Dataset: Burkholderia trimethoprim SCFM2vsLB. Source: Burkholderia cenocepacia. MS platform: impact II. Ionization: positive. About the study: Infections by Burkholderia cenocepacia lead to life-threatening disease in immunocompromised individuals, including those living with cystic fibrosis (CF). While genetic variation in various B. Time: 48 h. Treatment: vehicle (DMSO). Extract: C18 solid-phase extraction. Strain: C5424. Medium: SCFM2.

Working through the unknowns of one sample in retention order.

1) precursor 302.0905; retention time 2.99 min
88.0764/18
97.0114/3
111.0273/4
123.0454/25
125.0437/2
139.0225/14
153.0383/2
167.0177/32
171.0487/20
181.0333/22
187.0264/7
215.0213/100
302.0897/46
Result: Best ion formula, uncertain: C13H20NO3S2+. Confidence 0.60.

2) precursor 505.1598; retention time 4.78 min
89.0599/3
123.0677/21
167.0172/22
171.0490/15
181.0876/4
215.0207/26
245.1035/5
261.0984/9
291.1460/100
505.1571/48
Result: Best ion formula, uncertain: C23H29N4O5S2+. Confidence 0.53.

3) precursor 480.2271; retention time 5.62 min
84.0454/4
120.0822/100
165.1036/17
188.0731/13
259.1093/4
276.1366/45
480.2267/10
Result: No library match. Ranked ion formulas (unconfirmed): C28H35NO4P+ (100% of fragment height). The first would be C28H34NO4P as [M+H]+.

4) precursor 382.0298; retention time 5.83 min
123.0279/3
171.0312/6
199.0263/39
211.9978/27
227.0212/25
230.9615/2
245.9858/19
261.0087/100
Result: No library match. Ranked ion formulas (unconfirmed): C15H13NO9P+ (96% of fragment height).

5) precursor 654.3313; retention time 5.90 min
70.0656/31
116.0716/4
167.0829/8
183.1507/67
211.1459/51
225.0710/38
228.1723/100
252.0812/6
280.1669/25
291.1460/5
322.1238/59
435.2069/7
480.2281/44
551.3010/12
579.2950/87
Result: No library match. Formula: undetermined. Precursor loses C2H5NO2 to 579.2950. Small ions: 70.0656 C4H8N+.

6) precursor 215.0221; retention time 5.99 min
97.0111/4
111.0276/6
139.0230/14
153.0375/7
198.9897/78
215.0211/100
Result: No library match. Ranked ion formulas (unconfirmed): C5H11O7S+ (100% of fragment height). The first would be C5H10O7S as [M+H]+.

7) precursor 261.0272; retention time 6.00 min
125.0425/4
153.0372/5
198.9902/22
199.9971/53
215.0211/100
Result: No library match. Ranked ion formulas (unconfirmed): C6H13O9S+ (91% of fragment height); C10H13O4S2+ (100% of fragment height); C9H10ClN2O5+ (91% of fragment height). Precursor loses CH2O2 to 215.0211.

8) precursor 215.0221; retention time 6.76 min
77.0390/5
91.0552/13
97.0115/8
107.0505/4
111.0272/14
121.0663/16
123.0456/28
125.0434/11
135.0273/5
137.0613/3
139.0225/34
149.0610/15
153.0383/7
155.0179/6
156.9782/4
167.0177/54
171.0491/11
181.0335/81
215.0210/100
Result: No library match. Ranked ion formulas (unconfirmed): C5H11O7S+ (77% of fragment height). Precursor loses H2S to 181.0335, CH4S to 167.0177. Small ions: 77.0390 C6H5+.

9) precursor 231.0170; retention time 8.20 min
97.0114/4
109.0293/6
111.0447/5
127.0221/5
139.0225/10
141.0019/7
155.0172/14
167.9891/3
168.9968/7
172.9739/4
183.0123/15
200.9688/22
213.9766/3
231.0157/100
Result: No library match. Ranked ion formulas (unconfirmed): C5H11O8S+ (87% of fragment height). Precursor loses CH4S to 183.0123.

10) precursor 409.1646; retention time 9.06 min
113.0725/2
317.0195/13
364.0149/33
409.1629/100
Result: Best ion formula, uncertain: C22H26NaO6+. Another ion of the same compound would help confirm this.

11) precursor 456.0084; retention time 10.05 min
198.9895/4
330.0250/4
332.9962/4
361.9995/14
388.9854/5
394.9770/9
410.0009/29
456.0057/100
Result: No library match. Ranked ion formulas (unconfirmed): C13H14NO15S+ (100% of fragment height). Precursor loses CH2O2 to 410.0009.

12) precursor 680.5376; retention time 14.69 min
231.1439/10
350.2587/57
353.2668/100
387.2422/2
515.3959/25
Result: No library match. Ranked ion formulas (unconfirmed): C40H74NO7+ (95% of fragment height).

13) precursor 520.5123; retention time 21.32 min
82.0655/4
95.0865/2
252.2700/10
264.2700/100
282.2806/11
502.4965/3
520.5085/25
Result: Probably Cer 34:1;O2, C34H67NO3, as [M+H-H2O]+. Confidence 0.74.
